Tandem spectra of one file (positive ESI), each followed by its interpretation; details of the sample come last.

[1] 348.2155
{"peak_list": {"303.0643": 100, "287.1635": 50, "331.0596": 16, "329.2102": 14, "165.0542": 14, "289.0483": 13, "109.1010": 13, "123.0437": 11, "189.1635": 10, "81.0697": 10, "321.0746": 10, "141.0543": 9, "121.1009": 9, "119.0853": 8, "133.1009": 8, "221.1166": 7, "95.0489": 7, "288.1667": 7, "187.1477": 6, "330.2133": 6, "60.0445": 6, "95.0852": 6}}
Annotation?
Ion formula probably C20H30NO4+. Some main peaks are unassigned, so the spectrum may be mixed. Elutes at 267 s.

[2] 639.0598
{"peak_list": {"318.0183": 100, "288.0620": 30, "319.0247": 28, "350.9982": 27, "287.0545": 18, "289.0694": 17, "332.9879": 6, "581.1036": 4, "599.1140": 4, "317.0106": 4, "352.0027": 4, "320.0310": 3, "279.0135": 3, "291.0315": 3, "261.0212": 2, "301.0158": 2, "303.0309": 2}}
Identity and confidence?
Candidate ion formulas, none certain: C24H24NaO17S+ (93% of fragment height). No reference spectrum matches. Elutes at 269 s.

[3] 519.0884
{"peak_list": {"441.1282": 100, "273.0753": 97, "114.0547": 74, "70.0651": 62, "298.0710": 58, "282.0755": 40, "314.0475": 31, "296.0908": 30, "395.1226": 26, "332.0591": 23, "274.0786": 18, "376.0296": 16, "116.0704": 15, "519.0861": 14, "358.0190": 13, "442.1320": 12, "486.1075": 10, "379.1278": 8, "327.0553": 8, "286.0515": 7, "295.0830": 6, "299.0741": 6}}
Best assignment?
By mass alone: 116.0704 C5H10NO2+, 114.0547 C5H8NO2+, 70.0651 C4H8N+. Possible markers: 70.0651 (proline immonium). No confident formula. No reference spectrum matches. Elutes at 270 s.

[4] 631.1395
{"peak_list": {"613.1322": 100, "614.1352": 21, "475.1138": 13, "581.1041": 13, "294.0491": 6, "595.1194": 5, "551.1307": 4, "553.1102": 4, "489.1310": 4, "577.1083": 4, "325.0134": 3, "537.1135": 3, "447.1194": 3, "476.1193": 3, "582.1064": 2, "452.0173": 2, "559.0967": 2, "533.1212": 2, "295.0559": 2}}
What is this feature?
Ion formula probably C31H28NaO13+. This ion alone may not settle the call. Estimated probability 0.88. Elutes at 271 s.
Fragment ions: m/z 613.1322 C31H26NaO12+; m/z 551.1307 C30H24NaO9+; m/z 475.1138 C28H20NaO6+

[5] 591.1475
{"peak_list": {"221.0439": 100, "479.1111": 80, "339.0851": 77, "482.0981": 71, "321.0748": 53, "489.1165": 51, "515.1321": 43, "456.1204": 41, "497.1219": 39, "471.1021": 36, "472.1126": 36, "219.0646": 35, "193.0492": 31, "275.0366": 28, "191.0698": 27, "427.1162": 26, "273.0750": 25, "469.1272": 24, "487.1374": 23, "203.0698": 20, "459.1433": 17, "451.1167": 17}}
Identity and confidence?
C31H27O12+; most likely C31H26O12 as [M+H]+. No structure assigned. Estimated probability 0.76. Elutes at 272 s.
Fragment ions: m/z 515.1321 C29H23O9+; m/z 497.1219 C29H21O8+; m/z 489.1165 C27H21O9+; m/z 487.1374 C28H23O8+; m/z 482.0981 C28H18O8+•; m/z 479.1111 C29H19O7+; m/z 472.1126 C27H20O8+•; m/z 469.1272 C28H21O7+; m/z 459.1433 C27H23O7+; m/z 456.1204 C27H20O7+•; m/z 451.1167 C28H19O6+; m/z 427.1162 C26H19O6+; m/z 339.0851 C19H15O6+; m/z 321.0748 C19H13O5+; m/z 273.0750 C15H13O5+; m/z 221.0439 C11H9O5+; m/z 219.0646 C12H11O4+; m/z 203.0698 C12H11O3+; m/z 193.0492 C10H9O4+; m/z 191.0698 C11H11O3+

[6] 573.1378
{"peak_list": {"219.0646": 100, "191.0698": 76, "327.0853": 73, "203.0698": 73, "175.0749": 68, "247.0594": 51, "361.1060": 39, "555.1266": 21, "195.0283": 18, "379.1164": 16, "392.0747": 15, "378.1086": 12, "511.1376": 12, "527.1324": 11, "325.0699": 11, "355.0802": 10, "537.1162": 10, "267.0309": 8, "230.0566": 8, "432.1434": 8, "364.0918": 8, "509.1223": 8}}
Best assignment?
C31H25O11+; most likely C31H24O11 as [M+H]+. No structure assigned. Estimated probability 0.89. Elutes at 272 s.
Fragment ions: m/z 555.1266 C31H23O10+; m/z 537.1162 C31H21O9+; m/z 527.1324 C30H23O9+; m/z 511.1376 C30H23O8+; m/z 509.1223 C30H21O8+; m/z 379.1164 C22H19O6+; m/z 378.1086 C22H18O6+•; m/z 361.1060 C22H17O5+; m/z 355.0802 C19H15O7+; m/z 327.0853 C18H15O6+; m/z 325.0699 C18H13O6+; m/z 247.0594 C13H11O5+; m/z 219.0646 C12H11O4+; m/z 203.0698 C12H11O3+; m/z 195.0283 C9H7O5+; m/z 191.0698 C11H11O3+; m/z 175.0749 C11H11O2+

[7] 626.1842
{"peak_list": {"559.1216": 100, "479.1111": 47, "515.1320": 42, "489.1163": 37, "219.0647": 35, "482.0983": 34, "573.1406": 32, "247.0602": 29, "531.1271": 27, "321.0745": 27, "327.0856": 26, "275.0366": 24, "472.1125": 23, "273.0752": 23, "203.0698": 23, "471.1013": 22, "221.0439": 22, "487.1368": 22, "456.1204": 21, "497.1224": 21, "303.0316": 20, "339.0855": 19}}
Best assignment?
Ion formula probably C31H32NO13+. This ion alone may not settle the call. Estimated probability 0.82. Elutes at 272 s.
Fragment ions: m/z 559.1216 C30H23O11+; m/z 531.1271 C29H23O10+; m/z 515.1320 C29H23O9+; m/z 497.1224 C29H21O8+; m/z 489.1163 C27H21O9+; m/z 487.1368 C28H23O8+; m/z 482.0983 C28H18O8+•; m/z 479.1111 C29H19O7+; m/z 472.1125 C27H20O8+•; m/z 456.1204 C27H20O7+•; m/z 339.0855 C19H15O6+; m/z 327.0856 C18H15O6+; m/z 321.0745 C19H13O5+; m/z 273.0752 C15H13O5+; m/z 247.0602 C13H11O5+; m/z 221.0439 C11H9O5+; m/z 219.0647 C12H11O4+; m/z 203.0698 C12H11O3+

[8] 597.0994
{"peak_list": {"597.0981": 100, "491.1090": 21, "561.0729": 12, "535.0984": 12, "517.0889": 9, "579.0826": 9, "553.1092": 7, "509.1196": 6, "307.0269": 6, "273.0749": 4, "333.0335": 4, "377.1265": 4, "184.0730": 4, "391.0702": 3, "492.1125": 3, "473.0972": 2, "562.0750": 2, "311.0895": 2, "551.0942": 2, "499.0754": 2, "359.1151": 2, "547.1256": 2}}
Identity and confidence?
C30H22NaO12+; most likely C30H22O12 as [M+Na]+. No structure assigned. Estimated probability 0.74. Elutes at 273 s.
Fragment ions: m/z 597.0981 C30H22NaO12+ (precursor); m/z 553.1092 C29H22NaO10+; m/z 551.0942 C29H20NaO10+; m/z 535.0984 C29H20NaO9+; m/z 517.0889 C29H18NaO8+; m/z 509.1196 C28H22NaO8+; m/z 491.1090 C28H20NaO7+; m/z 473.0972 C28H18NaO6+; m/z 311.0895 C18H15O5+; m/z 273.0749 C15H13O5+; m/z 184.0730 C9H12O4+•

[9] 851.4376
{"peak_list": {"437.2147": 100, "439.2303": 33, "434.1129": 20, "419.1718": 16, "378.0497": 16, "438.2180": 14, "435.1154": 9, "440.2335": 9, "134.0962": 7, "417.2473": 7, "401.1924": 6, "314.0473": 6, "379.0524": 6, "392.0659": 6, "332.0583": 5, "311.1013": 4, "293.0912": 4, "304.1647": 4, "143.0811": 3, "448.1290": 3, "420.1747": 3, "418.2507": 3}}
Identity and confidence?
Tentatively Tentoxin, CC(C)CC1NC(=O)C(C)N(C)C(=O)CNC(=O)C(=Cc2ccccc2)N(C)C1=O or a related isomer (C22H30N4O4, [2M+Na]+). This ion alone may not settle the call. Estimated probability 0.58. Elutes at 277 s.
Fragment ions: m/z 314.0473 C8H8N7O7+; m/z 134.0962 C9H12N+

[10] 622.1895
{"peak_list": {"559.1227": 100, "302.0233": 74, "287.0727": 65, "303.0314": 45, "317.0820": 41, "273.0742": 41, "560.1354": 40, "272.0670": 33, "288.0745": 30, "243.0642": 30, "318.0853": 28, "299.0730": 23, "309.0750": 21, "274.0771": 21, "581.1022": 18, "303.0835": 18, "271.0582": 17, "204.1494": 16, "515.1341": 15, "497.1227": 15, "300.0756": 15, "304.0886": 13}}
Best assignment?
No confident formula. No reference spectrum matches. Elutes at 284 s.

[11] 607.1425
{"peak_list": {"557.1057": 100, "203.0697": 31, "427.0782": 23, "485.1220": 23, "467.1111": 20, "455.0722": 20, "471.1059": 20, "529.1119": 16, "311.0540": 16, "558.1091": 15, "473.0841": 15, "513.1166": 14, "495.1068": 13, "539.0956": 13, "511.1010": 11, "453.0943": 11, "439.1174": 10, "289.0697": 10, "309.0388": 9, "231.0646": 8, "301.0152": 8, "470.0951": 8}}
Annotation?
Ion formula probably C31H27O13+. Estimated probability 0.82. Elutes at 287 s.
Fragment ions: m/z 557.1057 C30H21O11+; m/z 539.0956 C30H19O10+; m/z 529.1119 C29H21O10+; m/z 513.1166 C29H21O9+; m/z 511.1010 C29H19O9+; m/z 495.1068 C29H19O8+; m/z 485.1220 C28H21O8+; m/z 473.0841 C26H17O9+; m/z 471.1059 C27H19O8+; m/z 467.1111 C28H19O7+; m/z 453.0943 C27H17O7+; m/z 439.1174 C27H19O6+; m/z 311.0540 C17H11O6+; m/z 309.0388 C17H9O6+; m/z 289.0697 C15H13O6+; m/z 231.0646 C13H11O4+; m/z 203.0697 C12H11O3+

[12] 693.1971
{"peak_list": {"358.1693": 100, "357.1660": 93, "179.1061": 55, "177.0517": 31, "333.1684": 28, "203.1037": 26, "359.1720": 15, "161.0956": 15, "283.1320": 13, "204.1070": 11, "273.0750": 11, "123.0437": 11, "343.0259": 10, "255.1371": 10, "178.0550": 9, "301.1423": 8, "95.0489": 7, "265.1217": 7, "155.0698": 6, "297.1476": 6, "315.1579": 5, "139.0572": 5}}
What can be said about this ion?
By mass alone: 155.0698 C8H11O3+, 123.0437 C7H7O2+, 95.0489 C6H7O+. No confident formula. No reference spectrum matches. Elutes at 290 s.

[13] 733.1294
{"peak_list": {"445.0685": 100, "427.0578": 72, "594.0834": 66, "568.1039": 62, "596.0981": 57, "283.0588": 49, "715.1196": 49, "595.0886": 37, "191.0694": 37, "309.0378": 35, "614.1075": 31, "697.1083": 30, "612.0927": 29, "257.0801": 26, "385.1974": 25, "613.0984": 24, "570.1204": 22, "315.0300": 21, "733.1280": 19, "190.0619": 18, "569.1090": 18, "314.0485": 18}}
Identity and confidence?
Precursor loses H2O to 715.1196, 2 H2O to 697.1083. Candidate ion formulas, none certain: C26H29N4O21+ (100% of fragment height). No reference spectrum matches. Elutes at 290 s.

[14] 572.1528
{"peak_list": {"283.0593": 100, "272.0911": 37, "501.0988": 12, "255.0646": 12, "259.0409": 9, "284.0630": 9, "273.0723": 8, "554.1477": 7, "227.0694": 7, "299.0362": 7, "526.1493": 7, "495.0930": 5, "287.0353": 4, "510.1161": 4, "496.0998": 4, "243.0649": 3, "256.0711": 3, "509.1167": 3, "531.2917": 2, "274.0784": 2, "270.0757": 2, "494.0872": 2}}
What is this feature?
Candidate ion formulas, none certain: C23H30N3O12S+ (84% of fragment height). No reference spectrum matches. Elutes at 291 s.

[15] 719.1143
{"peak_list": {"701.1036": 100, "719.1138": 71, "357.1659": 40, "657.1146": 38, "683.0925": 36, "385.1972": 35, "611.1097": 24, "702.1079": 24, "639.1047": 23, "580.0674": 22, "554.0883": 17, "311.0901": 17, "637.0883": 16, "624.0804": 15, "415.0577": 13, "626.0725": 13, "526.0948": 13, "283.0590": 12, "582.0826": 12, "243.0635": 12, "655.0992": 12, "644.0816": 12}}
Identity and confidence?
Precursor loses H2O to 701.1036, 2 H2O to 683.0925, CH2O2 + H2O to 655.0992, C2H5NO2 to 644.0816. Candidate ion formulas, none certain: C25H27N4O21+ (95% of fragment height). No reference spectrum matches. Elutes at 292 s.

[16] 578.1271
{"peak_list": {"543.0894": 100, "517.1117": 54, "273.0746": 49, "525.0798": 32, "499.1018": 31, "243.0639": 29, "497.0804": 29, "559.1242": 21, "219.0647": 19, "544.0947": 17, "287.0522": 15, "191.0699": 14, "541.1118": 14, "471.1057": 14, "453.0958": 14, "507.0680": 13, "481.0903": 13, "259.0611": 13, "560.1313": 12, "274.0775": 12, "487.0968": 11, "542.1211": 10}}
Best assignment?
C29H24NO12+; most likely C29H20O12 as [M+NH4]+. No structure assigned. Estimated probability 0.72. Elutes at 294 s.
Fragment ions: m/z 543.0894 C29H19O11+; m/z 525.0798 C29H17O10+; m/z 517.1117 C28H21O10+; m/z 507.0680 C29H15O9+; m/z 499.1018 C28H19O9+; m/z 481.0903 C28H17O8+; m/z 471.1057 C27H19O8+; m/z 453.0958 C27H17O7+; m/z 273.0746 C15H13O5+; m/z 243.0639 C14H11O4+; m/z 219.0647 C12H11O4+; m/z 191.0699 C11H11O3+

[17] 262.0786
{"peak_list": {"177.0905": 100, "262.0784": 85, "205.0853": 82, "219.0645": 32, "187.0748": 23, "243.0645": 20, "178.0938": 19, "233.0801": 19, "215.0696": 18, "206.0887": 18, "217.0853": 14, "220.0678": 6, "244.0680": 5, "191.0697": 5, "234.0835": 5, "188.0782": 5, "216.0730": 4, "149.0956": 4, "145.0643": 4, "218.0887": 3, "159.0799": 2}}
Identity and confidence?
The ion is C14H13O5+. The selected precursor is its M+1 isotope peak. Estimated probability 0.93. Elutes at 295 s.

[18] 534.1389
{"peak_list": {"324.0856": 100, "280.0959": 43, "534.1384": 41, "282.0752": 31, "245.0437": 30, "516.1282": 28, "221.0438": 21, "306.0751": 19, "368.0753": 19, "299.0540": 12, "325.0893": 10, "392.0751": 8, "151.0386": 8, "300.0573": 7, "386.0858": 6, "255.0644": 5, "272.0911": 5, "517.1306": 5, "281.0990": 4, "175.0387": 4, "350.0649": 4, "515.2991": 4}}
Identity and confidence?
C28H24NO10+; most likely C28H23NO10 as [M+H]+. No structure assigned. Estimated probability 0.81. Elutes at 297 s.
Fragment ions: m/z 534.1384 C28H24NO10+ (precursor); m/z 516.1282 C28H22NO9+; m/z 392.0751 C21H14NO7+; m/z 386.0858 C19H16NO8+; m/z 368.0753 C19H14NO7+; m/z 324.0856 C18H14NO5+; m/z 306.0751 C18H12NO4+; m/z 299.0540 C16H11O6+; m/z 282.0752 C16H12NO4+; m/z 280.0959 C17H14NO3+; m/z 272.0911 C15H14NO4+; m/z 255.0644 C15H11O4+; m/z 245.0437 C13H9O5+; m/z 221.0438 C11H9O5+; m/z 151.0386 C8H7O3+

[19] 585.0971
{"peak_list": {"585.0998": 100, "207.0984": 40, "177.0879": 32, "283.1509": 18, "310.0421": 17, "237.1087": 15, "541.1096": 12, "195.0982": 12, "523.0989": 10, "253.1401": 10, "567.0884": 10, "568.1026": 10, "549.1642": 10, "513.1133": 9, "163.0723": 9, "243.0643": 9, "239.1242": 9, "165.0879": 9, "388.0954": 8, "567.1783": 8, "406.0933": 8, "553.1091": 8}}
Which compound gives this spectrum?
Precursor loses H2O to 567.0884. No confident formula. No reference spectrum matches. Elutes at 298 s.

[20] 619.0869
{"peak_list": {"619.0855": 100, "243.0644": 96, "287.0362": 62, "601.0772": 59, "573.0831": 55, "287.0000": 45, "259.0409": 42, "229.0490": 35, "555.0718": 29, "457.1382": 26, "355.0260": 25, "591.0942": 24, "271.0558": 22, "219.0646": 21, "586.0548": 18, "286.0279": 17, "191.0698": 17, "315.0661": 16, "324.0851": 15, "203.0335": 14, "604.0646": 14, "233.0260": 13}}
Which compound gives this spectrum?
Precursor loses H2O to 601.0772, CH2O2 to 573.0831, CH2O2 + H2O to 555.0718. Candidate ion formulas, none certain: C20H25F2N2O16S+ (100% of fragment height); C19H23F3N4O14P+ (100% of fragment height). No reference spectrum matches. Elutes at 298 s.

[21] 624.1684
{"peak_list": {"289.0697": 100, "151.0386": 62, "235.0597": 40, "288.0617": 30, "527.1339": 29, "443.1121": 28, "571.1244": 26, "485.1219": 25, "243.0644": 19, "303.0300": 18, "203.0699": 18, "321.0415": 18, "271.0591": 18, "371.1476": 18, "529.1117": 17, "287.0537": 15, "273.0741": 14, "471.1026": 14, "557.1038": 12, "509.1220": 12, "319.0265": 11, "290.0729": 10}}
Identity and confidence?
Ion formula probably C31H30NO13+. A better scan would help confirm this. Estimated probability 0.78. Elutes at 302 s.
Fragment ions: m/z 529.1117 C29H21O10+; m/z 527.1339 C30H23O9+; m/z 509.1220 C30H21O8+; m/z 485.1219 C28H21O8+; m/z 443.1121 C26H19O7+; m/z 371.1476 C21H23O6+; m/z 289.0697 C15H13O6+; m/z 288.0617 C15H12O6+•; m/z 287.0537 C15H11O6+; m/z 273.0741 C15H13O5+; m/z 271.0591 C15H11O5+; m/z 243.0644 C14H11O4+; m/z 235.0597 C12H11O5+; m/z 203.0699 C12H11O3+; m/z 151.0386 C8H7O3+
Possible structures for C31H26O13 [M+NH4]+ (probability): COC(=O)C12Oc3cc4c(c(O)c3C(=O)C1(O)C(O)CCC2O)C1C=CC2(C4)C(=O)c3cc(C)cc(O)c3C(=O)C2(O)C1=O, p=7%; COC(=O)C1(C(O)CCC(=O)O)CC(=O)c2c(cc3c(c2O)C2C=CC4(C3)C(=O)c3cc(C)cc(O)c3C(=O)C4(O)C2=O)O1, p=3%; not listed, p=90%

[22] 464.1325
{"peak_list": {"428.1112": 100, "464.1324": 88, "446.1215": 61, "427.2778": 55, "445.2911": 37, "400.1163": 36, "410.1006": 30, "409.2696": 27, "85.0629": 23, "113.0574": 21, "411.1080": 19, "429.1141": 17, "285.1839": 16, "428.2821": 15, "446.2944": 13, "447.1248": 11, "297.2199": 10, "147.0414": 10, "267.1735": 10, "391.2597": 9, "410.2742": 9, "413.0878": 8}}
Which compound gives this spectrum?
C25H22NO8+; most likely C25H21NO8 as [M+H]+. No structure assigned. Elutes at 308 s.

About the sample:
Organism: Alternaria
MS platform: Q Exactive
Material: fungal culture extract
Method: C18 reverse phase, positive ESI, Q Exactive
Extract: ethyl acetate
Time: 3 weeks
Dataset: Chemical and Genetic Fungal Diversity
Tags: LCMS, ALTERNARIA
